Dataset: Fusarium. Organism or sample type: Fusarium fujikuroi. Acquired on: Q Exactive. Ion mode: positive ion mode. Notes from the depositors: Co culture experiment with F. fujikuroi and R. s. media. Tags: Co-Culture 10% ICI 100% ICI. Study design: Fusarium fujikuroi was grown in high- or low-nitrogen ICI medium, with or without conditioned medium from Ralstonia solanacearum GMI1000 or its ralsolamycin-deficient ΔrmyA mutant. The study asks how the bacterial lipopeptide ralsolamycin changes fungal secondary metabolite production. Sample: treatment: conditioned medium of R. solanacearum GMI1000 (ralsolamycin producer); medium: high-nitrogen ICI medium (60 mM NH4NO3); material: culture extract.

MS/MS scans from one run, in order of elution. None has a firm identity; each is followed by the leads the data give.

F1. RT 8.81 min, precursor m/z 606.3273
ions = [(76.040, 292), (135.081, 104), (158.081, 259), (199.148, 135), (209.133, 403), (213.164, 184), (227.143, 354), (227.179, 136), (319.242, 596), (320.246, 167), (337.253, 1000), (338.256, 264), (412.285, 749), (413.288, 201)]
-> Best ion formula, uncertain: C32H48NO10+. Confidence 0.55.
Peaks: m/z 76.040 C2H6NO2+; m/z 135.081 C9H11O+; m/z 158.081 C7H12NO3+; m/z 199.148 C15H19+; m/z 209.133 C16H17+; m/z 213.164 C16H21+; m/z 227.143 C16H19O+; m/z 319.242 C24H31+; m/z 337.253 C24H33O+; m/z 412.285 C26H38NO3+

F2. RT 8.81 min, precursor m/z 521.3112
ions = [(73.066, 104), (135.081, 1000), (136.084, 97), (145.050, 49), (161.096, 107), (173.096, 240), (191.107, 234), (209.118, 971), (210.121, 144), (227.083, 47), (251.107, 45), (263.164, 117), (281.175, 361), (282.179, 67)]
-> C29H45O8+; most likely C29H44O8 as [M+H]+. No structure assigned. Class: Benzene and substituted derivatives. Confidence 0.87.
Peaks: m/z 73.066 C4H9O+; m/z 135.081 C9H11O+; m/z 145.050 C6H9O4+; m/z 161.096 C11H13O+; m/z 173.096 C12H13O+; m/z 191.107 C12H15O2+; m/z 209.118 C12H17O3+; m/z 251.107 C17H15O2+; m/z 263.164 C16H23O3+; m/z 281.175 C16H25O4+

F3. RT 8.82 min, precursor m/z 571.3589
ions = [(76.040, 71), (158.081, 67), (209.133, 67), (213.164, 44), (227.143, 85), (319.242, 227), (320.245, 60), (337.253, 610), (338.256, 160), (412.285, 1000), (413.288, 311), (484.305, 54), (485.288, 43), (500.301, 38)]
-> Best ion formula, uncertain: C29H51N2O9+.

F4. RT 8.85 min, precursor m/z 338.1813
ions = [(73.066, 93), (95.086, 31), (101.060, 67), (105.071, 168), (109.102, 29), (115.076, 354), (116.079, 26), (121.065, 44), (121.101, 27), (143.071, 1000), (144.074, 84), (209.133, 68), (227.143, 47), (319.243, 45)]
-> Best ion formula, uncertain: C14H28NO8+. This ion alone may not settle the call. Confidence 0.73.
Peaks: m/z 73.066 C4H9O+; m/z 101.060 C5H9O2+; m/z 105.071 C8H9+; m/z 115.076 C6H11O2+; m/z 121.065 C8H9O+

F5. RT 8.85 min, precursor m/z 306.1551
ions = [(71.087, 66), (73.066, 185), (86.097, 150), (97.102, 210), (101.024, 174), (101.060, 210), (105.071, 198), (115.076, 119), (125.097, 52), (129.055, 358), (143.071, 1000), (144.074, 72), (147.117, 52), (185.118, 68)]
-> C13H24NO7+; most likely C13H20O7 as [M+NH4]+. No structure assigned. Confidence 0.85.
Peaks: m/z 71.087 C5H11+; m/z 73.066 C4H9O+; m/z 97.102 C7H13+; m/z 101.024 C4H5O3+; m/z 101.060 C5H9O2+; m/z 105.071 C8H9+; m/z 115.076 C6H11O2+; m/z 125.097 C8H13O+; m/z 129.055 C6H9O3+; m/z 147.117 C11H15+; m/z 185.118 C10H17O3+

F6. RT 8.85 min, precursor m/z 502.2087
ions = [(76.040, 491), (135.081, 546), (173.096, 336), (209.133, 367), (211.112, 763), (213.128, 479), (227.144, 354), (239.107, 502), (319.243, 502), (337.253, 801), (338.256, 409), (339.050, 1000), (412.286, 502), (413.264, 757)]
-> C26H32NO9+; most likely C26H31NO9 as [M+H]+. No structure assigned. This scan alone may not settle the call. Confidence 0.84.
Peaks: m/z 76.040 C2H6NO2+; m/z 135.081 C9H11O+; m/z 173.096 C12H13O+; m/z 209.133 C16H17+; m/z 211.112 C15H15O+; m/z 213.128 C15H17O+; m/z 227.144 C16H19O+; m/z 239.107 C16H15O2+

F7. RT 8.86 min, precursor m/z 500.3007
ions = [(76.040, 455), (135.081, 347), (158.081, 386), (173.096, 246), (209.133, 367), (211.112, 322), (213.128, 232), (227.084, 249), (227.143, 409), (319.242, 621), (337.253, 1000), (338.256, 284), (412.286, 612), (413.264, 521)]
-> Low-mass fragments fit 135.081 C9H11O+.

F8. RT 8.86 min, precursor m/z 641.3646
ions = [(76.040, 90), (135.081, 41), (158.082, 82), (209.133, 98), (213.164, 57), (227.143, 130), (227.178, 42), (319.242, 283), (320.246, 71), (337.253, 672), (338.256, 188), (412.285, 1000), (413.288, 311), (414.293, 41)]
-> Candidate ion formulas, none certain: C32H53N2O11+, score 0.13. Low-mass fragments fit 158.082 C7H12NO3+.

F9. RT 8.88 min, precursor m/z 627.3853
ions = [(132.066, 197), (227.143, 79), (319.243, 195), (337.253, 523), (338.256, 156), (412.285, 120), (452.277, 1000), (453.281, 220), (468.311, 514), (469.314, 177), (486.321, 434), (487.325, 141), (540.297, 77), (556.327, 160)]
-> Candidate ion formulas, none certain: C32H55N2O10+, score 0.29. Low-mass fragments fit 132.066 C5H10NO3+.

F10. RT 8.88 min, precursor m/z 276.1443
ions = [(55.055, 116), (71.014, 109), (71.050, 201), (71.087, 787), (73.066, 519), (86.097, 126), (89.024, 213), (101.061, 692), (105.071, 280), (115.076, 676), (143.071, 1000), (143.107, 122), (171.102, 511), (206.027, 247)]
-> C12H22NO6+; most likely C12H18O6 as [M+NH4]+. No structure assigned. Confidence 0.82.
Peaks: m/z 71.014 C3H3O2+; m/z 71.050 C4H7O+; m/z 71.087 C5H11+; m/z 73.066 C4H9O+; m/z 89.024 C3H5O3+; m/z 101.061 C5H9O2+; m/z 105.071 C8H9+; m/z 115.076 C6H11O2+; m/z 143.107 C8H15O2+; m/z 171.102 C9H15O3+

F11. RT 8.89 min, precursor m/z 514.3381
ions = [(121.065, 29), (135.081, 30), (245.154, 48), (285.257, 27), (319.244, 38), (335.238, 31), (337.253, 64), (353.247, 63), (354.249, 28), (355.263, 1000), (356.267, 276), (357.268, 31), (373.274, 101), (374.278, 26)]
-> C27H48NO8+; most likely C27H44O8 as [M+NH4]+. No structure assigned. Class: Steroids and steroid derivatives. Confidence 0.81.
Candidates for C27H44O8 [M+NH4]+, with the chance of each: CC(CCC(=O)OC(=O)C(O)CO)C1CCC2C3C(O)CC4CC(O)CCC4(C)C3CC(O)C12C (8%); CC(CCC(=O)O)C1CCC2C3C(O)CC4CC(OC(=O)OCCO)CCC4(C)C3CC(O)C12C (in silico) (4%); other (88%)
Peaks: m/z 245.154 C16H21O2+; m/z 337.253 C24H33O+; m/z 353.247 C24H33O2+; m/z 355.263 C24H35O2+; m/z 373.274 C24H37O3+

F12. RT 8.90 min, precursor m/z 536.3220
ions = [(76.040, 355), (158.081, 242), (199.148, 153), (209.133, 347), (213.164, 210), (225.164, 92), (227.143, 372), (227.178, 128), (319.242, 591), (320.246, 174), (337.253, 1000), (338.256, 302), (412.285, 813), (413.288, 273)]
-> Not annotated.

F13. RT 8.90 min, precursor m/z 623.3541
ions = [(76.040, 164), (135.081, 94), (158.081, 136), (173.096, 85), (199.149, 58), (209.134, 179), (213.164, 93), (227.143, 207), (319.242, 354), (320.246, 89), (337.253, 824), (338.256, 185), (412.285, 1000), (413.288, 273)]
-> Candidate ion formulas, none certain: C32H51N2O10+, score 0.13. Low-mass fragments fit 135.081 C9H11O+.

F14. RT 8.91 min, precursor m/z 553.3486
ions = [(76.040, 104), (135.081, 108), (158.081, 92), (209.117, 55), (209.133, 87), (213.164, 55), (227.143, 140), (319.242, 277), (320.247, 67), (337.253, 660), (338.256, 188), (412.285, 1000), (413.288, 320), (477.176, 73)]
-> Best ion formula, uncertain: C29H49N2O8+.

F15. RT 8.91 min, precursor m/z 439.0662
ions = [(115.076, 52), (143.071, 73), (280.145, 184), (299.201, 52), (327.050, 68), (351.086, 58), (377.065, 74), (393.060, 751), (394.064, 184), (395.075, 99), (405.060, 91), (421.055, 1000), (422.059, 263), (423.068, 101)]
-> C22H15O10+; most likely C22H14O10 as [M+H]+. No structure assigned. Confidence 0.72.
Peaks: m/z 327.050 C17H11O7+; m/z 351.086 C20H15O6+; m/z 393.060 C21H13O8+; m/z 421.055 C22H13O9+

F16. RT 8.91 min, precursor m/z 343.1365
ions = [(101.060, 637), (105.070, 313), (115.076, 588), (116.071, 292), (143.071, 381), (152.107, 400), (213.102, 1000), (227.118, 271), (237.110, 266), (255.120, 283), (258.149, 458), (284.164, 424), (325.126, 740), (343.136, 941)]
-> Low-mass fragments fit 116.071 C5H10NO2+, 115.076 C6H11O2+, 105.070 C8H9+, 101.060 C5H9O2+.

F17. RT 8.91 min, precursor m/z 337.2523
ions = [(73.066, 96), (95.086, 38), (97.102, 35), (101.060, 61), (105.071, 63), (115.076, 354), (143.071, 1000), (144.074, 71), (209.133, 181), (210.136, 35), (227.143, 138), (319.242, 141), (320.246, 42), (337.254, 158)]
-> The ion is C24H33O+. Possibly formed in the source. Some main peaks are unassigned, so the spectrum may be mixed.

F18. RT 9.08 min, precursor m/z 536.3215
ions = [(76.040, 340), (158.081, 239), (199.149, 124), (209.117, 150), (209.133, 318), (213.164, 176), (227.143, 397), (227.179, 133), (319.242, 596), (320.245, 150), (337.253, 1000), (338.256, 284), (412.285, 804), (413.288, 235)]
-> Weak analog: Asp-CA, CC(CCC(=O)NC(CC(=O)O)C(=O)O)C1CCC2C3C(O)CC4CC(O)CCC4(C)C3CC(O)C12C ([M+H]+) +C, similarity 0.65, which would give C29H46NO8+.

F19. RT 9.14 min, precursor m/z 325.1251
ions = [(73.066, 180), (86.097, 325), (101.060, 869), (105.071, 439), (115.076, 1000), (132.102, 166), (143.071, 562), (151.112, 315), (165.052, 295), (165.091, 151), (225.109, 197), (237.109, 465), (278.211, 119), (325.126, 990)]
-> Low-mass fragments fit 132.102 C6H14NO2+, 115.076 C6H11O2+, 105.071 C8H9+, 101.060 C5H9O2+, 86.097 C5H12N+. Often a marker: 86.097 (leucine or isoleucine immonium); isomers are possible.

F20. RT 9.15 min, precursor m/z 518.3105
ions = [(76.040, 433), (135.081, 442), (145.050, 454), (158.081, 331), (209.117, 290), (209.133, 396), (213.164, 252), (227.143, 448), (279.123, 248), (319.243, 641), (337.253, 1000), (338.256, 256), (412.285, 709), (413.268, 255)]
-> Low-mass fragments fit 135.081 C9H11O+, 76.040 C2H6NO2+.

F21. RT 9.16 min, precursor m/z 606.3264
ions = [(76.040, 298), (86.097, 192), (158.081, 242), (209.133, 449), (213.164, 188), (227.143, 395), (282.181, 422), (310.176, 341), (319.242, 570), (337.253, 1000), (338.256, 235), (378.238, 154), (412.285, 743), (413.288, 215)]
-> C32H48NO10+; most likely C32H51NO12 as [M+H-2H2O]+. No structure assigned. Class: Steroids and steroid derivatives. Confidence 0.74.
Peaks: m/z 76.040 C2H6NO2+; m/z 86.097 C5H12N+; m/z 158.081 C7H12NO3+; m/z 209.133 C16H17+; m/z 213.164 C16H21+; m/z 227.143 C16H19O+; m/z 319.242 C24H31+; m/z 337.253 C24H33O+; m/z 412.285 C26H38NO3+

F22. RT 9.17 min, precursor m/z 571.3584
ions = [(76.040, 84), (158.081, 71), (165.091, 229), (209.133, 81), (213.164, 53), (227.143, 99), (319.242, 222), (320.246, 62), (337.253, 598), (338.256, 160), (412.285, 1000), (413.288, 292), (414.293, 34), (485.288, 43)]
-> Best ion formula, uncertain: C29H51N2O9+.

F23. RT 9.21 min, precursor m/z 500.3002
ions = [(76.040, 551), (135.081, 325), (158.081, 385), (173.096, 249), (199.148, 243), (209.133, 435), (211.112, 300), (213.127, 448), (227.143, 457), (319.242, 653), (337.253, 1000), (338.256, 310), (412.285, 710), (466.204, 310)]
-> Candidate ion formulas, none certain: C29H42NO6+, score 0.79. If C29H42NO6+: fragment formulas: 412.285 C26H38NO3+, 337.253 C24H33O+, 319.242 C24H31+, 227.143 C16H19O+, 213.127 C15H17O+, 211.112 C15H15O+, 209.133 C16H17+, 199.148 C15H19+, 173.096 C12H13O+, 158.081 C7H12NO3+, 135.081 C9H11O+, 76.040 C2H6NO2+.

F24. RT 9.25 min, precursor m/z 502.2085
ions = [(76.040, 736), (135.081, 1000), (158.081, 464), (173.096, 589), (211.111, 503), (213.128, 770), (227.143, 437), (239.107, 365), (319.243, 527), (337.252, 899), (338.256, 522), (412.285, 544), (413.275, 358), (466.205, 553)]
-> C26H32NO9+; most likely C26H31NO9 as [M+H]+. No structure assigned. This scan alone may not settle the call. Confidence 0.87.
Peaks: m/z 76.040 C2H6NO2+; m/z 135.081 C9H11O+; m/z 158.081 C7H12NO3+; m/z 173.096 C12H13O+; m/z 213.128 C15H17O+; m/z 227.143 C16H19O+; m/z 239.107 C16H15O2+

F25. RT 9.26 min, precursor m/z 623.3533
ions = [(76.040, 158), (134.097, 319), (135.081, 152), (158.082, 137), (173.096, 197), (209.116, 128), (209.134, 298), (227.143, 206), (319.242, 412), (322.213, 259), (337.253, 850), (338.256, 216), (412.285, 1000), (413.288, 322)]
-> Best ion formula, uncertain: C32H51N2O10+. This ion alone may not settle the call. Confidence 0.65.
Peaks: m/z 76.040 C2H6NO2+; m/z 134.097 C9H12N+; m/z 135.081 C9H11O+; m/z 158.082 C7H12NO3+; m/z 173.096 C12H13O+; m/z 209.134 C16H17+; m/z 227.143 C16H19O+; m/z 319.242 C24H31+; m/z 337.253 C24H33O+; m/z 412.285 C26H38NO3+

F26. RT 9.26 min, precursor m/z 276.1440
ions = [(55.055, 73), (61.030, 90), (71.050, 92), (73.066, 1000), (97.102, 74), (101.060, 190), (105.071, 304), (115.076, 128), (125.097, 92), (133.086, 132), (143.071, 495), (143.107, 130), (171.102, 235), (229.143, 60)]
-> C12H22NO6+; most likely C12H18O6 as [M+NH4]+. No structure assigned. Confidence 0.82.
Peaks: m/z 55.055 C4H7+; m/z 61.030 C2H5O2+; m/z 71.050 C4H7O+; m/z 73.066 C4H9O+; m/z 97.102 C7H13+; m/z 101.060 C5H9O2+; m/z 105.071 C8H9+; m/z 115.076 C6H11O2+; m/z 125.097 C8H13O+; m/z 133.086 C6H13O3+; m/z 143.107 C8H15O2+; m/z 171.102 C9H15O3+

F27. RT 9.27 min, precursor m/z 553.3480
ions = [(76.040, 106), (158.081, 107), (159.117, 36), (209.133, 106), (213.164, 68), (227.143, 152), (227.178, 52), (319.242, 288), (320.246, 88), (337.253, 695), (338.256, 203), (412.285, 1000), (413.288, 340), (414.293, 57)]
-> Best ion formula, uncertain: C29H49N2O8+. Confidence 0.56.
Peaks: m/z 76.040 C2H6NO2+; m/z 158.081 C7H12NO3+; m/z 209.133 C16H17+; m/z 213.164 C16H21+; m/z 227.143 C16H19O+; m/z 412.285 C26H38NO3+

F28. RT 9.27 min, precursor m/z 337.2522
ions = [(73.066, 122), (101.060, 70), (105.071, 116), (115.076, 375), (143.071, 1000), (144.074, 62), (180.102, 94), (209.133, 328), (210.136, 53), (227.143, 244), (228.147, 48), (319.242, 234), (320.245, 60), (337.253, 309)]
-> Best ion formula, uncertain: C24H33O+. This spectrum alone may not be enough to confirm it. Some main peaks are unassigned, so the spectrum may be mixed.

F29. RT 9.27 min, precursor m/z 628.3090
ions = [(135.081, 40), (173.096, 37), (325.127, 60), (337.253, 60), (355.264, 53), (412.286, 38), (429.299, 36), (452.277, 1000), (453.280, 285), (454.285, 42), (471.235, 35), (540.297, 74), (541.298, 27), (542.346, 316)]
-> Best ion formula, uncertain: C32H47NNaO10+. This ion alone may not settle the call. Confidence 0.72.
Peaks: m/z 325.127 C14H22NaO7+; m/z 337.253 C24H33O+; m/z 355.264 C24H35O2+; m/z 452.277 C26H39NNaO4+
